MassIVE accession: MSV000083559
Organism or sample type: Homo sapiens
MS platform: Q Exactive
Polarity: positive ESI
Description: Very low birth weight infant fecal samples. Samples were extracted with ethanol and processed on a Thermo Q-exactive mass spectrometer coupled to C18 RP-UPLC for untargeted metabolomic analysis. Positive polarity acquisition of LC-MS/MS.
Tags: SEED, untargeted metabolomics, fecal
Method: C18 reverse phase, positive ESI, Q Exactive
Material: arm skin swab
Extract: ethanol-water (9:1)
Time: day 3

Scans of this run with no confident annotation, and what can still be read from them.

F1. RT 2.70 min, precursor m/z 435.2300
59.0496	6	C3H7O+
81.0700	5	C6H9+
83.0856	5	C6H11+
93.0699	5	C7H9+
95.0854	5	C7H11+
97.0648	6	C6H9O+
99.0442	5	C5H7O2+
107.0855	6	C8H11+
111.0803	5	C7H11O+
125.0961	11
133.1012	5	C10H13+
139.0754	5	C8H11O2+
157.0860	5	C8H13O3+
167.0703	6	C9H11O3+
231.1224	6
245.1382	12
401.2167	6
435.2300	100	C26H36KO3+ precursor
Call: Ion formula probably C26H36KO3+. This ion alone may not settle the call. Confidence 0.82.

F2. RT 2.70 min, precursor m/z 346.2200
81.0701	32	C6H9+
93.0699	33	C7H9+
95.0855	46	C7H11+
105.0699	35	C8H9+
107.0855	57	C8H11+
109.1012	32	C8H13+
123.0804	58
125.0597	33	C7H9O2+
125.0961	44
127.1117	45	C8H15O+
141.0909	60	C8H13O2+
151.0754	31	C9H11O2+
155.1066	51	C9H15O2+
193.1586	65	C13H21O+
211.1691	100	C13H23O2+
275.2001	43
293.2098	77
311.2210	89
Call: Ion formula probably C17H32NO6+. This scan alone may not settle the call. Confidence 0.52.

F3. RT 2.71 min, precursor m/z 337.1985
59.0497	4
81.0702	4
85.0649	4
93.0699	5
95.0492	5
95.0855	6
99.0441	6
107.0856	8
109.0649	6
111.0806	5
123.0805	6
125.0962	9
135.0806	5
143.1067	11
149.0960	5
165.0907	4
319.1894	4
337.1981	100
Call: Precursor loses H2O to 319.1894. Tentative formulas, best first: C19H29O5+ (score 0.78, explains 100%); C17H30NaO5+ (score 0.15, explains 100%). Assuming C19H29O5+: fragments: 319.1894 C19H27O4+, 165.0907 C10H13O2+, 149.0960 C10H13O+, 143.1067 C8H15O2+, 135.0806 C9H11O+, 111.0806 C7H11O+, 109.0649 C7H9O+, 107.0856 C8H11+, 99.0441 C5H7O2+, 95.0855 C7H11+, 95.0492 C6H7O+, 93.0699 C7H9+, 85.0649 C5H9O+, 81.0702 C6H9+, 59.0497 C3H7O+.

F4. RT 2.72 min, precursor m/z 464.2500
93.0699	15	C7H9+
97.1012	25	C7H13+
107.0855	12	C8H11+
111.0804	15	C7H11O+
125.0961	43
139.0753	100	C8H11O2+
167.0703	78	C9H11O3+
171.1018	13	C9H15O3+
185.0810	11	C9H13O4+
189.1121	39	C9H17O4+
227.1279	98	C12H19O4+
228.1311	13
241.1071	22	C12H17O5+
245.1382	83	C12H21O5+
259.1172	14	C12H19O6+
411.1995	23	C21H31O8+ (2 H2O + NH3 lost)
429.2106	40	C21H33O9+ (H2O + NH3 lost)
430.2147	10
Call: Ion formula probably C21H38NO10+.

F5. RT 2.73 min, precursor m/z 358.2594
71.0495	18	C4H7O+
81.0701	17	C6H9+
95.0492	18	C6H7O+
95.0856	22	C7H11+
99.0441	24	C5H7O2+
107.0856	18	C8H11+
109.0648	18	C7H9O+
125.0597	18	C7H9O2+
125.0961	22
127.1117	25	C8H15O+
137.0597	26	C8H9O2+
153.0910	24	C9H13O2+
155.1067	22	C9H15O2+
209.1172	100
277.1792	17	C17H25O3+ (C2H11NO2 lost)
295.1898	91	C17H27O4+ (C2H9NO lost)
296.1936	20
305.1740	17
Call: Likely formula C19H32O5 ([M+NH4]+, ion C19H36NO5+). This scan alone may not settle the call. Confidence 0.81.

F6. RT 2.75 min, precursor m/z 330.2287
81.0701	6	C6H9+
95.0855	11	C7H11+
121.1012	7	C9H13+
123.0803	9
125.0597	12	C7H9O2+
127.1116	13	C8H15O+
144.1383	21
155.1066	11	C9H15O2+
163.1118	8	C11H15O+
169.0859	6	C9H13O3+
181.1223	7	C11H17O2+
191.1064	10
197.1171	7	C11H17O3+
209.1172	100
210.1205	14
277.1796	14	C17H25O3+ (2 H2O + NH3 lost)
295.1898	58	C17H27O4+ (H2O + NH3 lost)
296.1931	12
Call: Composition C17H32NO5+; not identified further. Confidence 1.00.

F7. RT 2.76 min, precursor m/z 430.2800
83.0857	38	C6H11+
93.0699	38	C7H9+
95.0855	50	C7H11+
97.1012	53	C7H13+
99.0441	45	C5H7O2+
107.0855	48	C8H11+
111.0805	35	C7H11O+
123.0804	39
125.0961	100
139.0753	77	C8H11O2+
143.1066	36	C8H15O2+
153.0911	31	C9H13O2+
155.1065	31	C9H15O2+
167.0703	39	C9H11O3+
189.1119	40	C9H17O4+
209.1171	40	C12H17O3+
227.1275	41	C12H19O4+
377.2328	49	C22H33O5+ (2 H2O + NH3 lost)
Call: Likely formula C22H36O7 ([M+NH4]+, ion C22H40NO7+). Confidence 0.88.

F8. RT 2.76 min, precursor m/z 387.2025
55.0547	25	C4H7+
69.0702	35	C5H9+
83.0857	100	C6H11+
97.0648	16	C6H9O+
97.1012	29	C7H13+
99.0441	16	C5H7O2+
107.0855	17	C8H11+
111.0805	49	C7H11O+
125.0597	14	C7H9O2+
125.0961	42
143.0703	44	C7H11O3+
157.0861	23	C8H13O3+
167.0703	20	C9H11O3+
175.0966	50	C8H15O4+
189.1122	19	C9H17O4+
213.1121	34	C11H17O4+
227.1279	15	C12H19O4+
387.2018	36	C19H31O8+ precursor
Call: Likely formula C19H30O8 ([M+H]+, ion C19H31O8+). Confidence 0.78.
